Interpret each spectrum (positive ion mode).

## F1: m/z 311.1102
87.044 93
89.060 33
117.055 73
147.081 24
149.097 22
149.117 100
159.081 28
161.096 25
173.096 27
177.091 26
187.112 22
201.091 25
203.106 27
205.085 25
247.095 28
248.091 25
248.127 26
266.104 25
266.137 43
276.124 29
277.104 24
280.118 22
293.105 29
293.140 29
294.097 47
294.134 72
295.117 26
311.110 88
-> Low-mass fragments fit 149.117 C7H17O3+, 149.097 C10H13O+, 117.055 C5H9O3+, 89.060 C4H9O2+, 87.044 C4H7O2+. Often a marker: 89.060 (polyethylene glycol unit); isomers are possible. Eluted at 225 s.

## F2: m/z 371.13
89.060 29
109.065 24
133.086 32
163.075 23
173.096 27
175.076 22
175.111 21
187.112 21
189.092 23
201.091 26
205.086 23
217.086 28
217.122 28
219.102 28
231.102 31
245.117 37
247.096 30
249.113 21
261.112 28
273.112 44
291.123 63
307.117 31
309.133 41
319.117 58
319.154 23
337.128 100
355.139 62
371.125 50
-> Low-mass fragments fit 89.060 C4H9O2+. Often a marker: 89.060 (polyethylene glycol unit); isomers are possible. Eluted at 249 s.

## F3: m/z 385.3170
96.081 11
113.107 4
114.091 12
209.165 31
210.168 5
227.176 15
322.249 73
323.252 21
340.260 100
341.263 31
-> Low-mass fragments fit 96.081 C6H10N+. Eluted at 224 s.

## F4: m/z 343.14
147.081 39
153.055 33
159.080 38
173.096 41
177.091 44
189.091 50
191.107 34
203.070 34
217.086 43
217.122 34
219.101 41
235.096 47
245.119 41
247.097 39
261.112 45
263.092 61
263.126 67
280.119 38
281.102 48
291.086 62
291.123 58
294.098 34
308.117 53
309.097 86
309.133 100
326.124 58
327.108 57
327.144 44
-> Likely calcium adduct ion: CaC10H27N2O8+. Confidence 0.63. Eluted at 220 s.

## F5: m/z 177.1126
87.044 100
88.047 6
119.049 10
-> Low-mass fragments fit 87.044 C4H7O2+. Eluted at 253 s.

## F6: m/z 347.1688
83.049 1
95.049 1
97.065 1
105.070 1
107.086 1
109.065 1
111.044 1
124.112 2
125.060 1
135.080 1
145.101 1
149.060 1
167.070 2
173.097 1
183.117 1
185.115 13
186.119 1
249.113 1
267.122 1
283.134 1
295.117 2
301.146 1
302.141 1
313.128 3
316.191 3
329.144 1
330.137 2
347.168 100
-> Low-mass fragments fit 145.101 C11H13+, 124.112 C8H14N+, 107.086 C8H11+, 105.070 C8H9+. Eluted at 242 s.

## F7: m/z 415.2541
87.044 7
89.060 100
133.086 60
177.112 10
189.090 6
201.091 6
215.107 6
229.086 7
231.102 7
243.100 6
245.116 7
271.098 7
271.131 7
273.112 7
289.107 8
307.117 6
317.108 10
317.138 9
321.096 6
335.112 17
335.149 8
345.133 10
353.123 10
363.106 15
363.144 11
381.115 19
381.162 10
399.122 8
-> Low-mass fragments fit 89.060 C4H9O2+, 87.044 C4H7O2+. Often a marker: 89.060 (polyethylene glycol unit); isomers are possible. Eluted at 231 s.

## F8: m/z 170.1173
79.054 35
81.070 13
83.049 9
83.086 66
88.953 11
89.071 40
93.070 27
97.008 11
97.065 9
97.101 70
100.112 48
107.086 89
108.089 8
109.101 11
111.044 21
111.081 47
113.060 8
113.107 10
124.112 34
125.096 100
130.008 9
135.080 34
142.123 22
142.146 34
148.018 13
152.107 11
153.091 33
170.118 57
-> Low-mass fragments fit 124.112 C8H14N+, 113.107 C6H13N2+, 109.101 C8H13+, 107.086 C8H11+, 100.112 C6H14N+, 97.101 C7H13+, 93.070 C7H9+, 83.086 C6H11+, 81.070 C6H9+, 79.054 C6H7+. Eluted at 242 s.

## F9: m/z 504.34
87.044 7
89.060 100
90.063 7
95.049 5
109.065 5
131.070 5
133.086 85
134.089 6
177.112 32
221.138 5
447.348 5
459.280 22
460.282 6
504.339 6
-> Low-mass fragments fit 89.060 C4H9O2+, 87.044 C4H7O2+. Often a marker: 89.060 (polyethylene glycol unit); isomers are possible. Eluted at 244 s.

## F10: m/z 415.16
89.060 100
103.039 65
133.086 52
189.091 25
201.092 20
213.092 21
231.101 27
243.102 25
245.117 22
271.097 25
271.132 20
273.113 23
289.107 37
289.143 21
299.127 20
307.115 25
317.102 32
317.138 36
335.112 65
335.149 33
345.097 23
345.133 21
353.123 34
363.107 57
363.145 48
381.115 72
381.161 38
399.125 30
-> Low-mass fragments fit 103.039 C4H7O3+, 89.060 C4H9O2+. Often a marker: 89.060 (polyethylene glycol unit); isomers are possible. Eluted at 227 s.

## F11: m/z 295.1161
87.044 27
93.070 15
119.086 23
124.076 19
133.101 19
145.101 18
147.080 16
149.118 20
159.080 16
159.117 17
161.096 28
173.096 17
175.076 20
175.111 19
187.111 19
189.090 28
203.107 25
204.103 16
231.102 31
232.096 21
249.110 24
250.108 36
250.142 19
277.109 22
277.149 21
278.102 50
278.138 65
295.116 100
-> Low-mass fragments fit 159.117 C12H15+, 133.101 C10H13+, 119.086 C9H11+, 93.070 C7H9+, 87.044 C4H7O2+. Eluted at 244 s.

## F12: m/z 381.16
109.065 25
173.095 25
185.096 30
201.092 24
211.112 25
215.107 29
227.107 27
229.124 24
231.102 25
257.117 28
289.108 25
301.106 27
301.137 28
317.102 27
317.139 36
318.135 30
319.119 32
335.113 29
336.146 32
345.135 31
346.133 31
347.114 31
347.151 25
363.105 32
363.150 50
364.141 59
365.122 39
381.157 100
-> Likely metal adduct ion. Confidence 0.57. Eluted at 232 s.

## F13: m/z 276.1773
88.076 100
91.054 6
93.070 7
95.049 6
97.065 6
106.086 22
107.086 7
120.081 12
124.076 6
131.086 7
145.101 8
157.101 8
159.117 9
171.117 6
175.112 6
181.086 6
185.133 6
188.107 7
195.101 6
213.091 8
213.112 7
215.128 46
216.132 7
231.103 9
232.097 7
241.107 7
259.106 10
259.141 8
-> Low-mass fragments fit 159.117 C12H15+, 157.101 C12H13+, 145.101 C11H13+, 131.086 C10H11+, 120.081 C8H10N+, 107.086 C8H11+, 106.086 C4H12NO2+, 93.070 C7H9+, 91.054 C7H7+. Eluted at 241 s.

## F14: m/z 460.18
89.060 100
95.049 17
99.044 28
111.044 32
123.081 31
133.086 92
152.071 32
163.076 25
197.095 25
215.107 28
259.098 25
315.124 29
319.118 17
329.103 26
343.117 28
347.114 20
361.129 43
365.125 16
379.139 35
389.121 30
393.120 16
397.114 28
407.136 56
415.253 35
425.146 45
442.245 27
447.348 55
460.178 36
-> Low-mass fragments fit 89.060 C4H9O2+. Often a marker: 89.060 (polyethylene glycol unit); isomers are possible. Eluted at 216 s.

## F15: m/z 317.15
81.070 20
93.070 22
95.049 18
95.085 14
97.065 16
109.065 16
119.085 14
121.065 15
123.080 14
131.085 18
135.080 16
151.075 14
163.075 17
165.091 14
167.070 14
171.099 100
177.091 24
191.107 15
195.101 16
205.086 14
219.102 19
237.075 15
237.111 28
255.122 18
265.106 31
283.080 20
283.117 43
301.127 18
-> Low-mass fragments fit 95.085 C7H11+, 93.070 C7H9+, 81.070 C6H9+. Eluted at 225 s.

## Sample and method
Source given for the study: environmental samples
Instrument: Q Exactive
Preparation in this study: Seawater extracted on PPL solid-phase cartridges, eluted with methanol; LC-MS/MS in positive mode on a Q Exactive.
Study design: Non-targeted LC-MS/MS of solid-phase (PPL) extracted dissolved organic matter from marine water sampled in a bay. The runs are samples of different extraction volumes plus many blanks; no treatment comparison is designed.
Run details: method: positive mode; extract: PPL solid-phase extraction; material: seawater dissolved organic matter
Dataset: Marine DOM Hawaii K-Bay Survey
